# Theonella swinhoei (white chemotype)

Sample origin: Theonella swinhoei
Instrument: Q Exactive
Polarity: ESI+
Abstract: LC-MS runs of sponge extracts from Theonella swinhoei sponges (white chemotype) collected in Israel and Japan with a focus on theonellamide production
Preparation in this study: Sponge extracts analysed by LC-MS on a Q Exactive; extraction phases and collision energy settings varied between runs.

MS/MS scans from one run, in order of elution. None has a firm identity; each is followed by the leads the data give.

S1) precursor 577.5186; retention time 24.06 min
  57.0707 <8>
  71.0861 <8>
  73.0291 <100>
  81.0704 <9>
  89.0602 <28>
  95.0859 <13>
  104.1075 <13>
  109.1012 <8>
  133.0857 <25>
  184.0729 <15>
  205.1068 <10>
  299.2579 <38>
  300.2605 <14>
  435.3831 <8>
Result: Low-mass fragments fit 109.1012 C8H13+, 104.1075 C5H14NO+, 95.0859 C7H11+, 89.0602 C4H9O2+, 81.0704 C6H9+, 73.0291 C3H5O2+, 71.0861 C5H11+, 57.0707 C4H9+. Possible markers: 89.0602 (polyethylene glycol unit). Formula: undetermined. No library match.

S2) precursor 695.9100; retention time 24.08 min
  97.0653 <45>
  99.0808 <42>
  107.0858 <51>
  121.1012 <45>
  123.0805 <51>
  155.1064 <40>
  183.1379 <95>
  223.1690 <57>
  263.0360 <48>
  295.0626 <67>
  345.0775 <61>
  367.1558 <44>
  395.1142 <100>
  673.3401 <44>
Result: Low-mass fragments fit 123.0805 C8H11O+, 121.1012 C9H13+, 107.0858 C8H11+, 99.0808 C6H11O+, 97.0653 C6H9O+. Formula: undetermined. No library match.

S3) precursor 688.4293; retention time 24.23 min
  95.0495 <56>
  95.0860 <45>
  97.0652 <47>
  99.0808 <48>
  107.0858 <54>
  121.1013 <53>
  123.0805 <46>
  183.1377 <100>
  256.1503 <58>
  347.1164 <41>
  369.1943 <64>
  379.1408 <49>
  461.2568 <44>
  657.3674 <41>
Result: Low-mass fragments fit 123.0805 C8H11O+, 121.1013 C9H13+, 107.0858 C8H11+, 99.0808 C6H11O+, 97.0652 C6H9O+, 95.0860 C7H11+, 95.0495 C6H7O+. Formula: undetermined. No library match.

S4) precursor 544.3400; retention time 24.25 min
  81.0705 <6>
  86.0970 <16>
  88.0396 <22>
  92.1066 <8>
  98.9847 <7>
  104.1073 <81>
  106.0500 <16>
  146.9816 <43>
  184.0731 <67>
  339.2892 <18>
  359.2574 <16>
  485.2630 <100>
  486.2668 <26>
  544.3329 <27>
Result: Low-mass fragments fit 106.0500 C3H8NO3+, 104.1073 C5H14NO+, 88.0396 C3H6NO2+, 86.0970 C5H12N+, 81.0705 C6H9+. Possible markers: 104.1073 (choline). Formula: undetermined. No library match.

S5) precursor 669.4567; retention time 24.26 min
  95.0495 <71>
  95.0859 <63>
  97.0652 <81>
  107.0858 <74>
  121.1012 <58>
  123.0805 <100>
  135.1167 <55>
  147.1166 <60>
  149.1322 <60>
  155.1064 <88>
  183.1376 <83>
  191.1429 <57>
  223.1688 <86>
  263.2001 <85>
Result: Low-mass fragments fit 135.1167 C10H15+, 123.0805 C8H11O+, 121.1012 C9H13+, 107.0858 C8H11+, 97.0652 C6H9O+, 95.0859 C7H11+, 95.0495 C6H7O+. Formula: undetermined. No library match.

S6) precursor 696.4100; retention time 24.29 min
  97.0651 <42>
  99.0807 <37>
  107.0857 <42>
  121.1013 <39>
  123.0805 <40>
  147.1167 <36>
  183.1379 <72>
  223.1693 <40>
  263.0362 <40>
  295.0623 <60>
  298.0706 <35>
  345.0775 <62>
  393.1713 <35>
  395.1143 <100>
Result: Low-mass fragments fit 147.1167 C11H15+, 123.0805 C8H11O+, 121.1013 C9H13+, 107.0857 C8H11+, 99.0807 C6H11O+, 97.0651 C6H9O+. Formula: undetermined. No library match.

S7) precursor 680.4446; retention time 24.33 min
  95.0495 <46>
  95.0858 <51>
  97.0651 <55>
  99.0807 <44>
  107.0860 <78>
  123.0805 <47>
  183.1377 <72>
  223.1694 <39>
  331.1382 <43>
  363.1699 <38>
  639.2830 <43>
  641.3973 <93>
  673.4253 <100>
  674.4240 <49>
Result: Low-mass fragments fit 123.0805 C8H11O+, 107.0860 C8H11+, 99.0807 C6H11O+, 97.0651 C6H9O+, 95.0858 C7H11+, 95.0495 C6H7O+. Formula: undetermined. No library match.

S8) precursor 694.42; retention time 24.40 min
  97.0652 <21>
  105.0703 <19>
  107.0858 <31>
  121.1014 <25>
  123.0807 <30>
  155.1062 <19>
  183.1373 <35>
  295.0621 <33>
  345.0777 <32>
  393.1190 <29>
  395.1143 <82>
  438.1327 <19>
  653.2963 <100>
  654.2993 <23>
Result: Low-mass fragments fit 123.0807 C8H11O+, 121.1014 C9H13+, 107.0858 C8H11+, 105.0703 C8H9+, 97.0652 C6H9O+. Formula: undetermined. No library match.

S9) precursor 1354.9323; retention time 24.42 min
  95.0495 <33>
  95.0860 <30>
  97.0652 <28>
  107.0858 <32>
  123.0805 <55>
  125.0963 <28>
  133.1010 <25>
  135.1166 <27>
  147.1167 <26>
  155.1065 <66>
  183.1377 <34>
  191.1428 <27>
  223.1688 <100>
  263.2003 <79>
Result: Low-mass fragments fit 147.1167 C11H15+, 133.1010 C10H13+, 125.0963 C8H13O+, 123.0805 C8H11O+, 107.0858 C8H11+, 97.0652 C6H9O+, 95.0860 C7H11+, 95.0495 C6H7O+. Formula: undetermined. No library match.

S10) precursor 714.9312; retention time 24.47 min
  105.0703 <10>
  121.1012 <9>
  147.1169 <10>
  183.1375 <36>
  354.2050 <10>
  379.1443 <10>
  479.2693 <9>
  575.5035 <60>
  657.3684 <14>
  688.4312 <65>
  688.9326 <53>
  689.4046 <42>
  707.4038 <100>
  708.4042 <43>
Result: Low-mass fragments fit 147.1169 C11H15+, 121.1012 C9H13+, 105.0703 C8H9+. Formula: undetermined. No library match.

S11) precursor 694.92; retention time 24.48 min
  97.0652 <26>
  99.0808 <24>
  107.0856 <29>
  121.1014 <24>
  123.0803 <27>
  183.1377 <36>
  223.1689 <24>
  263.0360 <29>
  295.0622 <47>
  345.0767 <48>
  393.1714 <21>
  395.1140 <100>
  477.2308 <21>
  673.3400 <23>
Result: Low-mass fragments fit 121.1014 C9H13+, 107.0856 C8H11+, 99.0808 C6H11O+, 97.0652 C6H9O+. Formula: undetermined. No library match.

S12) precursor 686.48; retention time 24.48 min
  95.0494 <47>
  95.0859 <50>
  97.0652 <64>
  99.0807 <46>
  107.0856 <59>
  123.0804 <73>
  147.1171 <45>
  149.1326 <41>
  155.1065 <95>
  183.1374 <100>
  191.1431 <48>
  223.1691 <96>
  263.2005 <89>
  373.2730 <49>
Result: Low-mass fragments fit 149.1326 C11H17+, 147.1171 C11H15+, 107.0856 C8H11+, 99.0807 C6H11O+, 97.0652 C6H9O+, 95.0859 C7H11+, 95.0494 C6H7O+. Formula: undetermined. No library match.

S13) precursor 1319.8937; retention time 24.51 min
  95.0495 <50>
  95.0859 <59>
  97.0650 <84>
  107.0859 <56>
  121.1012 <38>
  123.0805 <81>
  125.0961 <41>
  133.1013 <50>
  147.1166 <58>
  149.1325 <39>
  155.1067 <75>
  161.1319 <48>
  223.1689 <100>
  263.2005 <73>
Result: Low-mass fragments fit 149.1325 C11H17+, 133.1013 C10H13+, 123.0805 C8H11O+, 121.1012 C9H13+, 107.0859 C8H11+, 97.0650 C6H9O+, 95.0859 C7H11+, 95.0495 C6H7O+. Formula: undetermined. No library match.

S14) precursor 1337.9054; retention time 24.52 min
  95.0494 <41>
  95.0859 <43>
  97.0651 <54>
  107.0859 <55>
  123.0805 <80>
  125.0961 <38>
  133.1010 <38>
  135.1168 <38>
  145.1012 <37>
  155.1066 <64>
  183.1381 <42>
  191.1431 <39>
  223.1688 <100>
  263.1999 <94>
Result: Low-mass fragments fit 145.1012 C11H13+, 135.1168 C10H15+, 133.1010 C10H13+, 123.0805 C8H11O+, 107.0859 C8H11+, 97.0651 C6H9O+, 95.0859 C7H11+, 95.0494 C6H7O+. Formula: undetermined. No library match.

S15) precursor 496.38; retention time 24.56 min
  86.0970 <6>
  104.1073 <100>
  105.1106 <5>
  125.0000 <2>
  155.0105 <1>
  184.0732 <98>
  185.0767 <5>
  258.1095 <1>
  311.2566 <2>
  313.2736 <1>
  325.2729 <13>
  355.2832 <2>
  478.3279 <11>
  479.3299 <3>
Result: Low-mass fragments fit 104.1073 C5H14NO+, 86.0970 C5H12N+. Possible markers: 104.1073 (choline). Formula: undetermined. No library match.
